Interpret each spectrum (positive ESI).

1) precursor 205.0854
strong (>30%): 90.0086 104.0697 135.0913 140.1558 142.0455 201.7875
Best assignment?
Best ion formula, uncertain: C12H13O3+. A better scan would help confirm this. Eluted at 6.3 min.

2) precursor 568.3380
strong (>30%): 184.0443 550.3258 [C30H49NO6P+ (loss of H2O)]
medium (5-30%): 508.2719
weak (<5%): 509.2485
Annotation?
Likely the lipid LPC 22:6 (C30H50NO7P, [M+H]+). A better scan would help confirm this. Estimated probability 0.74. Eluted at 6.4 min.

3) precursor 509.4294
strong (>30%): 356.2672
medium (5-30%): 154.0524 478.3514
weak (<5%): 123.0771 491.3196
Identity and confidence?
Ranked ion formulas (unconfirmed): C30H57N2O4+ (score 0.25, explains 63%). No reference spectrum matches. Eluted at 6.5 min.

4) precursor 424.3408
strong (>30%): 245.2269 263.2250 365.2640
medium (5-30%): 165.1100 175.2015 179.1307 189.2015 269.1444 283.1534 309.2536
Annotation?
Best ion formula, uncertain: C25H46NO4+. Eluted at 6.5 min.

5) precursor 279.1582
strong (>30%): 149.0233 [C8H5O3+ (loss of C8H18O)]
medium (5-30%): 95.0852 [C7H11+ (loss of C9H12O4)]
weak (<5%): 109.1011 123.1165 137.1328 184.0733 240.0990 261.2202
Identity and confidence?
[M+H]+ of C16H22O4; a weak lead is Dibutyl phthalate, CCCCOC(=O)c1ccccc1C(=O)OCCCC or something close to it. Estimated probability 0.51. Eluted at 6.5 min.
Possible structures for C16H22O4 [M+H]+ (probability): Dibutyl phthalate, CCCCOC(=O)c1ccccc1C(=O)OCCCC (0.51) | Diisobutyl phthalate, CC(C)COC(=O)c1ccccc1C(=O)OCC(C)C (0.07) | MEHP, CCCCC(CC)COC(=O)c1ccccc1C(=O)O (0.05) | not listed (0.37)

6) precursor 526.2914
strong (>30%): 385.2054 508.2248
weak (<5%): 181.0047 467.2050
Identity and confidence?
Best ion formula, uncertain: C27H45NO7P+. A better scan would help confirm this. Some main peaks are unassigned, so the spectrum may be mixed. Eluted at 6.5 min.

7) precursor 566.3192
strong (>30%): 104.1067 [C5H14NO+] 507.2471 [C25H41NaO7P+ (loss of C3H9N)]
medium (5-30%): 146.9816 [C2H5NaO4P+] 566.3207 [C28H50NNaO7P+ precursor]
weak (<5%): 383.2553
Annotation?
Likely the lipid LPC 20:4 (C28H50NO7P, [M+Na]+). Estimated probability 0.89. Eluted at 6.6 min.

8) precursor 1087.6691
strong (>30%): 104.1067 [C5H14NO+] 184.0731 [C5H15NO4P+] 544.3390
medium (5-30%): 526.3283
weak (<5%): 124.9996 258.1098 483.2475 484.2504 507.2468 508.2506
What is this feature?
Best ion formula, uncertain: C56H101N2O14P2+. Estimated probability 0.59. Eluted at 6.7 min.

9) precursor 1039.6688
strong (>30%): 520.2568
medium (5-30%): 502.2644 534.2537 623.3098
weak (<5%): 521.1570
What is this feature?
Best ion formula, uncertain: C52H101N2O14P2+. A better scan would help confirm this. Some main peaks are unassigned, so the spectrum may be mixed. Eluted at 6.7 min.

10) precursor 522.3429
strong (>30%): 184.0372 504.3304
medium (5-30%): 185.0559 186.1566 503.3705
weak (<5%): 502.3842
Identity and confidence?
Best ion formula, uncertain: C26H51NO7P+. What was isolated is the M+2 isotope of that ion. Eluted at 6.8 min.

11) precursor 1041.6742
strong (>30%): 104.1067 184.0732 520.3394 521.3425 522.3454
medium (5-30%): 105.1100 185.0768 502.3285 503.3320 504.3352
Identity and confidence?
Best ion formula, uncertain: C52H101N2O14P2+. What was isolated is the M+2 isotope of that ion. Estimated probability 0.78. Eluted at 6.8 min.

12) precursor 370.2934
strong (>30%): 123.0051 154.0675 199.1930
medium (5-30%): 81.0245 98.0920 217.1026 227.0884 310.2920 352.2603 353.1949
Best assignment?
Ion formula C21H40NO4+; adduct and structure open. A better scan would help confirm this. Some main peaks are unassigned, so the spectrum may be mixed. Eluted at 6.9 min.

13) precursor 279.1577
strong (>30%): 149.0232 [C8H5O3+ (loss of C8H18O)]
medium (5-30%): 184.0728 240.0992
weak (<5%): 95.0852 104.1064 109.1012 123.1166 137.1321
What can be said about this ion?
[M+H]+ of C16H22O4; a weak lead is Dibutyl phthalate, CCCCOC(=O)c1ccccc1C(=O)OCCCC or something close to it. Estimated probability 0.51. Eluted at 6.9 min.
Possible structures for C16H22O4 [M+H]+ (probability): Dibutyl phthalate, CCCCOC(=O)c1ccccc1C(=O)OCCCC (0.51) | Diisobutyl phthalate, CC(C)COC(=O)c1ccccc1C(=O)OCC(C)C (0.07) | MEHP, CCCCC(CC)COC(=O)c1ccccc1C(=O)O (0.05) | not listed (0.37)

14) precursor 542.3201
strong (>30%): 104.1067 [C5H14NO+] 483.2474 [C23H41NaO7P+ (loss of C3H9N)]
medium (5-30%): 146.9816 [C2H5NaO4P+] 337.2731 [C21H37O3+] 542.3214 [C26H50NNaO7P+ precursor]
What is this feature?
Likely formula C26H50NO7P ([M+Na]+, ion C26H50NNaO7P+). Estimated probability 0.97. Eluted at 7.1 min.

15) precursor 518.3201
strong (>30%): 146.9817 [C2H5NaO4P+] 313.2734 [C19H37O3+] 459.2477 [C21H41NaO7P+ (loss of C3H9N)]
medium (5-30%): 518.3213 [C24H50NNaO7P+ precursor]
weak (<5%): 104.1067 335.2554
Best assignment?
A weak lead: LPC 16:0, C24H50NO7P, [M+Na]+. Estimated probability 0.64. Eluted at 7.1 min.

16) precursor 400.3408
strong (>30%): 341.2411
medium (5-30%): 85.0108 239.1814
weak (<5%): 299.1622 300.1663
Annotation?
Ion formula C23H46NO4+; adduct and structure open. A better scan would help confirm this. Some main peaks are unassigned, so the spectrum may be mixed. Eluted at 7.1 min.

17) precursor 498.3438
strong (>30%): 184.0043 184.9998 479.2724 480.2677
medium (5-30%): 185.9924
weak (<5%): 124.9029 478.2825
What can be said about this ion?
Best ion formula, uncertain: C24H51NO7P+. What was isolated is the M+2 isotope of that ion. Eluted at 7.2 min.

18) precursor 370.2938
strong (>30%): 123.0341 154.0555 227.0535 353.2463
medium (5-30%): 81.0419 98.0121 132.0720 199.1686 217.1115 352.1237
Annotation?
Best ion formula, uncertain: C21H40NO4+. Some main peaks are unassigned, so the spectrum may be mixed. Eluted at 7.2 min.

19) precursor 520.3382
strong (>30%): 104.1067 [C5H14NO+] 184.0730 [C5H15NO4P+]
medium (5-30%): 146.9816 461.2539 502.3286 [C26H49NO6P+ (loss of H2O)] 520.3384 [C26H51NO7P+ precursor]
weak (<5%): 258.1096 314.2766 315.2798 460.2510
What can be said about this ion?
A weak lead: LPC 18:2, C26H50NO7P, [M+H]+. Estimated probability 0.53. Eluted at 7.2 min.

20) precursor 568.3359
strong (>30%): 104.1067 [C5H14NO+] 509.2632 [C25H43NaO7P+ (loss of C3H9N)]
medium (5-30%): 146.9816 [C2H5NaO4P+] 184.0731 568.3381 [C28H52NNaO7P+ precursor]
weak (<5%): 363.2892 385.2708
Annotation?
Likely formula C28H52NO7P ([M+Na]+, ion C28H52NNaO7P+). Estimated probability 0.93. Eluted at 7.3 min.

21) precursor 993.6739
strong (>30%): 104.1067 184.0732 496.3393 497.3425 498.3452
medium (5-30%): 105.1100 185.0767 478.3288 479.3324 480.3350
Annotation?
Best ion formula, uncertain: C48H101N2O14P2+. What was isolated is the M+2 isotope of that ion. Estimated probability 0.80. Eluted at 7.4 min.

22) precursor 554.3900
strong (>30%): 104.1064 [C5H14NO+] 184.0731 [C5H15NO4P+] 274.2028 435.0034 496.3382 [C24H51NO7P+ (loss of C2H6N2)]
medium (5-30%): 96.8897 99.1322 102.8981 124.8459 501.9165
Best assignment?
Best ion formula, uncertain: C26H57N3O7P+. A better scan would help confirm this. Estimated probability 0.71. Eluted at 7.6 min.

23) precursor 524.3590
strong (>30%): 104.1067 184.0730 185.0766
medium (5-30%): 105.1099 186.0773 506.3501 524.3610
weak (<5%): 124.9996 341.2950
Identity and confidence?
Best ion formula, uncertain: C26H53NO7P+. What was isolated is the M+2 isotope of that ion. Estimated probability 0.77. Eluted at 7.6 min.

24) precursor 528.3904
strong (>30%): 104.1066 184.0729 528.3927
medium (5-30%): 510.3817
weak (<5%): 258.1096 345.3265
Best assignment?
Precursor loses H2O to 510.3817. Low-mass fragments fit 104.1066 C5H14NO+. Possible markers: 104.1066 (choline). No formula scored well. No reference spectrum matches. Eluted at 7.6 min.

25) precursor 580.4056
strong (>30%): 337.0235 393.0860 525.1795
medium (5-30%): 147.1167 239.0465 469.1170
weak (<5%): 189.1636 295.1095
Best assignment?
Best ion formula, uncertain: C28H59N3O7P+. A better scan would help confirm this. Some main peaks are unassigned, so the spectrum may be mixed. Eluted at 7.7 min.

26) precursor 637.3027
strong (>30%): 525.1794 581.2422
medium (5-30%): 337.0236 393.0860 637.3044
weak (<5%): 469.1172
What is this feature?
Precursor loses C4H8 to 581.2422. Ranked ion formulas (unconfirmed): C27H50NaO15+ (score 0.53, explains 100%). The first would be C27H50O15 as [M+Na]+. If C27H50NaO15+: assigned ions: 581.2422 C23H42NaO15+, 525.1794 C19H34NaO15+, 393.0860 C11H21O15+. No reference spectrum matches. Eluted at 7.7 min.

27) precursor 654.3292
strong (>30%): 581.2419 [C29H43O8P2+ (loss of C4H11N)]
medium (5-30%): 393.0885 525.1796 [C25H35O8P2+ (loss of C8H19N)] 637.3041 [C33H51O8P2+ (loss of NH3)]
weak (<5%): 184.0734 [C5H15NO4P+] 207.0085 314.2720 365.8709 404.6992 409.7429
What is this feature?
Best ion formula, uncertain: C33H54NO8P2+. Estimated probability 0.58. Eluted at 7.7 min.
Possible structures for C33H50O8P2 [M+NH4]+ (probability): CC(C)(C)c1ccc(OP2(=O)OCC3(CO2)COP(=O)(Oc2ccc(C(C)(C)C)cc2C(C)(C)C)OC3)c(C(C)(C)C)c1 (0.33) | not listed (0.67)

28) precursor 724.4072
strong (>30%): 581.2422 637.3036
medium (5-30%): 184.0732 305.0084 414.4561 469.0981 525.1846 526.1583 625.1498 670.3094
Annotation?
Ranked ion formulas (unconfirmed): C34H62NO15+ (score 0.11, explains 38%). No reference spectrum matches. Eluted at 7.7 min.

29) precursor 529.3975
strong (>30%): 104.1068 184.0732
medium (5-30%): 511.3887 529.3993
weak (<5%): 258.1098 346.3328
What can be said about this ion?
Precursor loses H2O to 511.3887. Low-mass fragments fit 104.1068 C5H14NO+. Possible markers: 104.1068 (choline). Ranked ion formulas (unconfirmed): C25H58N2O7P+ (score 0.30, explains 96%). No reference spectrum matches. Eluted at 7.8 min.

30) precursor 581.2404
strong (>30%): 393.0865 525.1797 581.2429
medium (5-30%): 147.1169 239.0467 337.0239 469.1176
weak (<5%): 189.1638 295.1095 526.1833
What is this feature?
Precursor loses C4H8 to 525.1797. Low-mass fragments fit 147.1169 C11H15+. Ranked ion formulas (unconfirmed): C23H42NaO15+ (score 0.12, explains 97%). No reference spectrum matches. Eluted at 7.8 min.

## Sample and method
MS platform: LTQ Velos ETD
Study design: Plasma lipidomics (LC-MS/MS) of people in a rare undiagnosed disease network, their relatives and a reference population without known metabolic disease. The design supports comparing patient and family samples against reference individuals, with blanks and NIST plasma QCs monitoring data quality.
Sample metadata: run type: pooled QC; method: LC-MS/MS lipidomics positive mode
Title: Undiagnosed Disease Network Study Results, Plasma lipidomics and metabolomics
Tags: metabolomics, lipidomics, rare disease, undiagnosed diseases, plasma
